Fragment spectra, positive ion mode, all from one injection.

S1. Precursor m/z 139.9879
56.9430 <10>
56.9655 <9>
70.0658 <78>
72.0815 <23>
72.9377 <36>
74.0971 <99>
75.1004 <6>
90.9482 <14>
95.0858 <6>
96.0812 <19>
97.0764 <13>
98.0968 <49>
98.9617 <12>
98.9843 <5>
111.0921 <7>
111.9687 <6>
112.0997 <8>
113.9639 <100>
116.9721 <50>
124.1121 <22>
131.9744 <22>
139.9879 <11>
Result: Reads as inorganic or metal-containing ion. This scan alone may not settle the call. Confidence 0.78. Eluted at 5.6 min.

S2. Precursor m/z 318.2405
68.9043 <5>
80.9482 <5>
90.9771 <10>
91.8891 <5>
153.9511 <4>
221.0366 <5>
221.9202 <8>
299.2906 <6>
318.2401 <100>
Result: Composition C18H33NNaO2+; not identified further. This ion alone may not settle the call. Eluted at 5.7 min.

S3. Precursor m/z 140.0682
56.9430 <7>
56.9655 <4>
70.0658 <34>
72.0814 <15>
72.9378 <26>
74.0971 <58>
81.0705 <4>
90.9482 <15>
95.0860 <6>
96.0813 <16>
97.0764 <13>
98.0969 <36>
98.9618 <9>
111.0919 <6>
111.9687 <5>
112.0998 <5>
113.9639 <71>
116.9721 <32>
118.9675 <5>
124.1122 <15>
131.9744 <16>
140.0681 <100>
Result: Not annotated. Eluted at 5.6 min.

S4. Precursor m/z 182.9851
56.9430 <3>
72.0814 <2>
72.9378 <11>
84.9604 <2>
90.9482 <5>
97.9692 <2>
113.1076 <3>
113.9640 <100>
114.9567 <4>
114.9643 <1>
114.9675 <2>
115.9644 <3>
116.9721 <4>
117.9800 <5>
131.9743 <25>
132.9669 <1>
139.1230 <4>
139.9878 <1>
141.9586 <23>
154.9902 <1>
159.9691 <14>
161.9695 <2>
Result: Reads as inorganic or metal-containing ion. Confidence 0.80. Eluted at 5.4 min.

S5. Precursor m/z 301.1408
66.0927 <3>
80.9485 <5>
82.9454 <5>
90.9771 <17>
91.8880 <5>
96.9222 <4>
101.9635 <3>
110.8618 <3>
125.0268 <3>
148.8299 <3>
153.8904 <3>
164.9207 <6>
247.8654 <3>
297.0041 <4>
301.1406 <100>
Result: Best ion formula, uncertain: C16H22NaO4+. Eluted at 5.8 min.

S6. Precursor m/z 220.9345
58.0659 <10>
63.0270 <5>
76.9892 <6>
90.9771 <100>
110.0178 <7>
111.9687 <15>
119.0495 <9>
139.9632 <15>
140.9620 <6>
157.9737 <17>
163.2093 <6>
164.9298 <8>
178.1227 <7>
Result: Reads as inorganic or metal-containing ion. Confidence 0.80. Eluted at 5.5 min.

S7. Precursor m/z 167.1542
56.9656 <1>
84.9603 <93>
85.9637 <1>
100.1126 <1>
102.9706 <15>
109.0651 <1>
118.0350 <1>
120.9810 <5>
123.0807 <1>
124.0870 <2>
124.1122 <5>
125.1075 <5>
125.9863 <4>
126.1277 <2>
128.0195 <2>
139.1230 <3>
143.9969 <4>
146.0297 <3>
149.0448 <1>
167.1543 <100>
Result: Best ion formula, uncertain: C10H19N2+. The call may need more than this one scan. Some main peaks are unassigned, so the spectrum may be mixed. Eluted at 5.8 min.

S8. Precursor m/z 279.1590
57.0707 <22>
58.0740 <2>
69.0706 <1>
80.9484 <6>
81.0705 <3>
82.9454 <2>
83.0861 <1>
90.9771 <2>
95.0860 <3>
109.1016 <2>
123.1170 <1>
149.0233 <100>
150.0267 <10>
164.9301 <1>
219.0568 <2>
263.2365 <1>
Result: [M+H]+ of C16H22O4; a weak lead is Dibutyl phthalate, CCCCOC(=O)c1ccccc1C(=O)OCCCC or something close to it. Class: Benzene and substituted derivatives. Confidence 0.67. Eluted at 5.7 min.
Structure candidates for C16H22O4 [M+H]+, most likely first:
Dibutyl phthalate, CCCCOC(=O)c1ccccc1C(=O)OCCCC, p=0.67
Diisobutyl phthalate, CC(C)COC(=O)c1ccccc1C(=O)OCC(C)C, p=0.08
none of these, p=0.25
Assigned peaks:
57.0707 C4H9+
149.0233 C8H5O3+

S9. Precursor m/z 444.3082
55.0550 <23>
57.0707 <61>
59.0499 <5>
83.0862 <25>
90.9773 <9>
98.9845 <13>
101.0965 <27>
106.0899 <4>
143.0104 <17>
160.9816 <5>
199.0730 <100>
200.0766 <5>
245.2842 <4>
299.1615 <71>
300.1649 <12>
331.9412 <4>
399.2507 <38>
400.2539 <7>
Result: C20H47NO7P+; most likely C20H43O7P as [M+NH4]+. No structure assigned. Class: Organic phosphoric acids and derivatives. Confidence 0.88. Eluted at 5.6 min.
Assigned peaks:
55.0550 C4H7+
57.0707 C4H9+
59.0499 C3H7O+
83.0862 C6H11+
98.9845 H4O4P+
101.0965 C6H13O+
143.0104 C2H8O5P+
199.0730 C6H16O5P+
299.1615 C12H28O6P+
399.2507 C18H40O7P+ (C2H7N lost)

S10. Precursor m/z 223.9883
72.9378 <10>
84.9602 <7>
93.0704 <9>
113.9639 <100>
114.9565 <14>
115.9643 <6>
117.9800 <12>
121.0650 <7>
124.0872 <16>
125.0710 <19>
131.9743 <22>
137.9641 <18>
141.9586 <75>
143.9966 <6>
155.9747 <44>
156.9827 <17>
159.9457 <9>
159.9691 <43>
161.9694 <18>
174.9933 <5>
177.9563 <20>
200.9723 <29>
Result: Reads as inorganic or metal-containing ion. Confidence 0.80. Eluted at 5.5 min.

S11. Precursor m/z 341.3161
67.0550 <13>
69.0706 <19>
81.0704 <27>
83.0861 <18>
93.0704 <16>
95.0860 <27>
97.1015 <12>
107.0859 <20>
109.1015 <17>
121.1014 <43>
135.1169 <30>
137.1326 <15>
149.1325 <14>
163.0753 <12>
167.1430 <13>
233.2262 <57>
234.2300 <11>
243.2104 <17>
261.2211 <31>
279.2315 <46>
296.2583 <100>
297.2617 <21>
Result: Best ion formula, uncertain: C20H41N2O2+. This scan alone may not settle the call. Confidence 0.73. Eluted at 5.5 min.
Structure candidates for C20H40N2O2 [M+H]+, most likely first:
CC(C)CCC(CC(=O)NCCCN(C)C)C1CCOC(C)(C)C1, p=0.20
none of these, p=0.80
Assigned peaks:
67.0550 C5H7+
69.0706 C5H9+
81.0704 C6H9+
83.0861 C6H11+
93.0704 C7H9+
95.0860 C7H11+
97.1015 C7H13+
107.0859 C8H11+
109.1015 C8H13+
121.1014 C9H13+
135.1169 C10H15+
137.1326 C10H17+
149.1325 C11H17+
167.1430 C11H19O+
233.2262 C17H29+
296.2583 C18H34NO2+ (C2H7N lost)

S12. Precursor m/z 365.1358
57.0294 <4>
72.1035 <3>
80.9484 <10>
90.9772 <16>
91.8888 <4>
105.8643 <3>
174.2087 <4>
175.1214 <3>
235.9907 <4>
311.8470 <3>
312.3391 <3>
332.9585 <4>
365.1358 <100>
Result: Composition C20H22NaO5+; not identified further. This ion alone may not settle the call. Eluted at 5.6 min.

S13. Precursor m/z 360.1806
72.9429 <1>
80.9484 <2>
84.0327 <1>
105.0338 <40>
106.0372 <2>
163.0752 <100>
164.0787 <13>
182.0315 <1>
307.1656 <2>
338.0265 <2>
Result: Tentatively Di(propylene glycol) dibenzoate, CC(COCC(C)OC(=O)c1ccccc1)OC(=O)c1ccccc1 (C20H22O5, [M+NH4]+). Class: Benzene and substituted derivatives. Confidence 0.63. Eluted at 5.6 min.
Structure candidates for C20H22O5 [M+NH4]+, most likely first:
Di(propylene glycol) dibenzoate, CC(COCC(C)OC(=O)c1ccccc1)OC(=O)c1ccccc1, p=0.63
2-(2-benzoyloxypropoxy)propyl benzoate, CC(COC(=O)c1ccccc1)OCC(C)OC(=O)c1ccccc1, p=0.14
2-(1-benzoyloxypropan-2-yloxy)propyl benzoate, CC(COC(=O)c1ccccc1)OC(C)COC(=O)c1ccccc1, p=0.06
3-(3-benzoyloxypropoxy)propyl benzoate, O=C(OCCCOCCCOC(=O)c1ccccc1)c1ccccc1, p=0.04
none of these, p=0.13
Assigned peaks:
105.0338 C7H5O+
163.0752 C10H11O2+

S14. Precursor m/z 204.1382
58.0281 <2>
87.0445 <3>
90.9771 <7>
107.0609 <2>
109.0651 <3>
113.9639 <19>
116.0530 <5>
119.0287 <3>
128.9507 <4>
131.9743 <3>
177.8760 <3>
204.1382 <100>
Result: Reads as inorganic or metal-containing ion. Confidence 0.80. Eluted at 5.4 min.

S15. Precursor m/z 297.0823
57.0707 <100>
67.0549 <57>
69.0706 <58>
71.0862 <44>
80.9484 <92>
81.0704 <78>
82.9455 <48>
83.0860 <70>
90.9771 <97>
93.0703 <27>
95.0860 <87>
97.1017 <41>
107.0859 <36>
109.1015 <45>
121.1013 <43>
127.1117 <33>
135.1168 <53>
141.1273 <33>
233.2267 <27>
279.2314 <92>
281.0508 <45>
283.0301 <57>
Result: Reads as metal adduct ion. This scan alone may not settle the call. Confidence 0.78. Eluted at 5.8 min.

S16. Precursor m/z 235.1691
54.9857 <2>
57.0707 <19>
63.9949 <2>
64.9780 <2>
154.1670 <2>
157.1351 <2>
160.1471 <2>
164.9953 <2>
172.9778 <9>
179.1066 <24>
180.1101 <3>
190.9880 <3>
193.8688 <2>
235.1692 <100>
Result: Likely 3,5-Ditert-butyl-4-hydroxybenzaldehyde, CC(C)(C)c1cc(C=O)cc(C(C)(C)C)c1O (C15H22O2, [M+H]+). Confidence 0.81. Eluted at 5.4 min.
Structure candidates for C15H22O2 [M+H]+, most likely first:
3,5-Ditert-butyl-4-hydroxybenzaldehyde, CC(C)(C)c1cc(C=O)cc(C(C)(C)C)c1O, p=0.81
3,5-Di-tert-butylsalicylaldehyde, CC(C)(C)c1cc(C=O)c(O)c(C(C)(C)C)c1, p=0.08
none of these, p=0.11
Assigned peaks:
57.0707 C4H9+
179.1066 C11H15O2+ (C4H8 lost)
235.1692 C15H23O2+ (precursor)

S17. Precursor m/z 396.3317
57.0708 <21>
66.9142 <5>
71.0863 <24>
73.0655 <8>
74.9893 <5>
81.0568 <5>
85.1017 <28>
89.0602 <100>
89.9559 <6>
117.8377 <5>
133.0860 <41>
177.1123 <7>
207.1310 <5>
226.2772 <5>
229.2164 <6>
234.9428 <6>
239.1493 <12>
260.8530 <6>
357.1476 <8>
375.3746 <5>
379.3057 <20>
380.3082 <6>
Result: [M+NH4]+ of C20H42O6; a weak lead is 2-[2-[2-[2-(2-decoxyethoxy)ethoxy]ethoxy]ethoxy]ethanol, CCCCCCCCCCOCCOCCOCCOCCOCCO or something close to it. Class: Organooxygen compounds. Confidence 0.50. Eluted at 5.4 min.
Structure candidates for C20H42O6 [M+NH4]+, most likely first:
2-[2-[2-[2-(2-decoxyethoxy)ethoxy]ethoxy]ethoxy]ethanol, CCCCCCCCCCOCCOCCOCCOCCOCCO, p=0.50
CCCCC(C)CCCCOCCOCCOCCOCCOCCO, p=0.06
CCCCCCC(C)CCOCCOCCOCCOCCOCCO, p=0.05
CC(C)CCCCCCCOCCOCCOCCOCCOCCO, p=0.04
CCCCCC(C)CCCOCCOCCOCCOCCOCCO, p=0.04
none of these, p=0.31
Assigned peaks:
57.0708 C4H9+
71.0863 C5H11+
73.0655 C4H9O+
85.1017 C6H13+
89.0602 C4H9O2+
133.0860 C6H13O3+
177.1123 C8H17O4+
239.1493 C10H23O6+
379.3057 C20H43O6+ (NH3 lost)

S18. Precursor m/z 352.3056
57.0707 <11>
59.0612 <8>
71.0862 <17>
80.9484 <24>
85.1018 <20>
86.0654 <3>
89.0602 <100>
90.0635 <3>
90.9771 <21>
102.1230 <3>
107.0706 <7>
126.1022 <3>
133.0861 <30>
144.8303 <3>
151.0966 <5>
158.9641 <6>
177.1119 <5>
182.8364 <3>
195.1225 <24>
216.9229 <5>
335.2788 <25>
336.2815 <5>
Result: [M+NH4]+ of C18H38O5; a weak lead is 2-[2-[2-(2-decoxyethoxy)ethoxy]ethoxy]ethanol, CCCCCCCCCCOCCOCCOCCOCCO or something close to it. Class: Organooxygen compounds. Confidence 0.61. Eluted at 5.4 min.
Structure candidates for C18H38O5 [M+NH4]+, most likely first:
2-[2-[2-(2-decoxyethoxy)ethoxy]ethoxy]ethanol, CCCCCCCCCCOCCOCCOCCOCCO, p=0.61
2-[2-[2-[2-(8-methylnonoxy)ethoxy]ethoxy]ethoxy]ethanol, CC(C)CCCCCCCOCCOCCOCCOCCO, p=0.07
none of these, p=0.32
Assigned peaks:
57.0707 C4H9+
71.0862 C5H11+
85.1018 C6H13+
107.0706 C4H11O3+
151.0966 C6H15O4+
195.1225 C8H19O5+

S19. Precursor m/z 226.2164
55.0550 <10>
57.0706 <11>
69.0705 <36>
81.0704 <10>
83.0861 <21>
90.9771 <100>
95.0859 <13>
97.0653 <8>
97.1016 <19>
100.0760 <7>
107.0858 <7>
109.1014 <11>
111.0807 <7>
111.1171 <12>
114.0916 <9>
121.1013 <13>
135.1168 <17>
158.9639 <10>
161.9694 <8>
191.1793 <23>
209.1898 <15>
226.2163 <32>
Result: Composition C14H28NO+; not identified further. Confidence 0.99. Eluted at 5.4 min.
Assigned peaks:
55.0550 C4H7+
57.0706 C4H9+
69.0705 C5H9+
81.0704 C6H9+
83.0861 C6H11+
95.0859 C7H11+
97.0653 C6H9O+
97.1016 C7H13+
100.0760 C5H10NO+
107.0858 C8H11+
109.1014 C8H13+
111.0807 C7H11O+
111.1171 C8H15+
114.0916 C6H12NO+
121.1013 C9H13+
191.1793 C14H23+ (H2O + NH3 lost)
209.1898 C14H25O+ (NH3 lost)
226.2163 C14H28NO+ (precursor)

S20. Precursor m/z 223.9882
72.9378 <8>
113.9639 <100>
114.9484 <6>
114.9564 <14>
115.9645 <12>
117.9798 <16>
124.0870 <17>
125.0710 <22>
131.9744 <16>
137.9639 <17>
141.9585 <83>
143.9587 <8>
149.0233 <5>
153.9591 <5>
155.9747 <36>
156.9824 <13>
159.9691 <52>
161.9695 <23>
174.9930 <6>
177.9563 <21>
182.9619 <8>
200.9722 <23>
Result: Reads as inorganic or metal-containing ion. Confidence 0.80. Eluted at 5.8 min.

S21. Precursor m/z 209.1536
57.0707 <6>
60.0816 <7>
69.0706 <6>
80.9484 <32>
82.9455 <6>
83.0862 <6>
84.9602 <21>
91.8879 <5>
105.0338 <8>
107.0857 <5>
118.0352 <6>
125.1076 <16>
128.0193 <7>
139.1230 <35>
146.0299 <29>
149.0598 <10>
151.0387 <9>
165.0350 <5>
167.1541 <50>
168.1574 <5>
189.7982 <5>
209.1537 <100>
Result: Best ion formula, uncertain: C13H21O2+. This scan alone may not settle the call. Some main peaks are unassigned, so the spectrum may be mixed. Eluted at 5.4 min.

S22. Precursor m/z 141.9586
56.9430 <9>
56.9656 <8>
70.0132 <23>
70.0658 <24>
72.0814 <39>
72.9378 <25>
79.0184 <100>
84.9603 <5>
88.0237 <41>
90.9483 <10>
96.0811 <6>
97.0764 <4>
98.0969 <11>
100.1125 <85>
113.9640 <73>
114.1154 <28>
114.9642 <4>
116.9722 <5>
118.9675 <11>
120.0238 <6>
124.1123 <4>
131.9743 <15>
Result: Likely iron adduct ion: FeC3H4NO2+. This scan alone may not settle the call. Confidence 0.95. Eluted at 5.6 min.

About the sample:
MS platform: Q Exactive
Study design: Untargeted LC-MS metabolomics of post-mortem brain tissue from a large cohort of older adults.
Run type: blank
Data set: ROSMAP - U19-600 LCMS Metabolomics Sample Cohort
Keywords: brain
MassIVE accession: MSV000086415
